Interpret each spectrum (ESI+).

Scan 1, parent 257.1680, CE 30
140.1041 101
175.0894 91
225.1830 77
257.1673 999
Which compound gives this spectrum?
Ion formula probably C13H25N2OS+. This scan alone may not settle the call. RT = 1424 s

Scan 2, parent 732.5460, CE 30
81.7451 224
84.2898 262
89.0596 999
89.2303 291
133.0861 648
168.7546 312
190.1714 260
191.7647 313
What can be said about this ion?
Ion formula probably C36H78NO13+. Confidence 0.65. RT = 1424 s.
Assigned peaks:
- m/z 89.0596 C4H9O2+
- m/z 133.0861 C6H13O3+
- m/z 190.1714 C14H22+•

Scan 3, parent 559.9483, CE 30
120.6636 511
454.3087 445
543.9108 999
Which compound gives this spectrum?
Likely inorganic or metal-containing ion. This scan alone may not settle the call. Confidence 0.78. RT = 1424 s

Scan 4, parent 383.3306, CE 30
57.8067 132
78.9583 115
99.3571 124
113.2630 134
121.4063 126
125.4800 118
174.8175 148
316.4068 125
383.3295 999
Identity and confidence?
Composition C27H43O+; not identified further. This scan alone may not settle the call. Much of the strong signal is not assigned to this ion. RT = 1424 s

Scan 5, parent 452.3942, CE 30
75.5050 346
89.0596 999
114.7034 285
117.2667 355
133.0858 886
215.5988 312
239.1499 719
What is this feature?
[M+NH4]+ of C24H50O6; probably CCCCCCCCCCCCCCOCCOCCOCCOCCOCCO or a near isomer. RT = 1425 s

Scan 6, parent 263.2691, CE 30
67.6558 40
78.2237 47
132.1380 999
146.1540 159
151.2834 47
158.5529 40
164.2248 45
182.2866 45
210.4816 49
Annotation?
Ion formula probably C14H35N2O2+. This scan alone may not settle the call. Confidence 0.73. RT = 1425 s.
Assigned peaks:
- m/z 132.1380 C7H18NO+
- m/z 146.1540 C8H20NO+

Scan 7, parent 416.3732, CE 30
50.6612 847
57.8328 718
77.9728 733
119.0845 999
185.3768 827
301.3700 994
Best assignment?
Ion formula probably C24H50NO4+. Much of the strong signal is not assigned to this ion. The spectrum may be mixed. RT = 1426 s

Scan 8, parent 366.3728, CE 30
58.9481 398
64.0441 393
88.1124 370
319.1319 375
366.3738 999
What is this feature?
Ion formula probably C24H48NO+. This scan alone may not settle the call. RT = 1426 s

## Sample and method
Organism: Caenorhabditis elegans
Mass spectrometer: Thermo Orbitrap ID-X Tribrid
Time: day 1 adult
Medium: NGM plates with OP50, 51 mM NaCl
Method: positive mode lipidomics, C18
Genotype: wild type
Material: whole worms (day 1 adults)
Sample: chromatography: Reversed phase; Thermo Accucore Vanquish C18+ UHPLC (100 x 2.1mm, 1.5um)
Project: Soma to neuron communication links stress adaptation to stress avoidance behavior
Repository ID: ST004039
